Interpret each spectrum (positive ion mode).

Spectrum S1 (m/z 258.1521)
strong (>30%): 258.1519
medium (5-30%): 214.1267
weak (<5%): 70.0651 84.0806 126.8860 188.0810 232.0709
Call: Ranked ion formulas (unconfirmed): C13H24NO2S+ (65% of fragment height). If right, neutral C13H23NO2S, [M+H]+. If C13H24NO2S+: fragments: 214.1267 C11H20NOS+, 84.0806 C5H10N+, 70.0651 C4H8N+. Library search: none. RT = 2.4 min

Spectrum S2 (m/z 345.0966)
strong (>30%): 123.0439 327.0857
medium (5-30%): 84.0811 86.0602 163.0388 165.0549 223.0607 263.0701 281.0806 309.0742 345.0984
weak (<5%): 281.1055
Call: Precursor loses H2O to 327.0857, CH2O2 + H2O to 281.0806. Fragments with one fitting formula: 123.0439 C7H7O2+, 86.0602 C4H8NO+, 84.0811 C5H10N+. No confident formula. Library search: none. RT = 2.4 min

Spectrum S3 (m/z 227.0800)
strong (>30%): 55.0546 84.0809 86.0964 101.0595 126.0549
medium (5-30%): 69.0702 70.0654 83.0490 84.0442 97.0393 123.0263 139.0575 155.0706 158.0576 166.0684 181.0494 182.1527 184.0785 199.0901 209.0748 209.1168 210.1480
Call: Fragments with one fitting formula: 155.0706 C8H11O3+, 126.0549 C6H8NO2+, 101.0595 C5H9O2+, 97.0393 C4H5N2O+, 86.0964 C5H12N+, 84.0809 C5H10N+, 84.0442 C4H6NO+, 83.0490 C5H7O+, 70.0654 C4H8N+, 69.0702 C5H9+, 55.0546 C4H7+. No confident formula. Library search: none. RT = 2.4 min

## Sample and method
Organism: Mus musculus
Mass spectrometer: Q Exactive
Preparation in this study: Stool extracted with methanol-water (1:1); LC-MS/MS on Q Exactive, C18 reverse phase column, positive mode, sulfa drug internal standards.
Latitude and longitude as deposited: 42.06 N, 87.67 W
Sleep: ad libitum
Strain: C57BL/6N
Method: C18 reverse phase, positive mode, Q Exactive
Material: stool
Time: surgery
Extract: methanol-water (1:1)
Treatment: BBS (control)
Data set: ONR Primary - Stool
Repository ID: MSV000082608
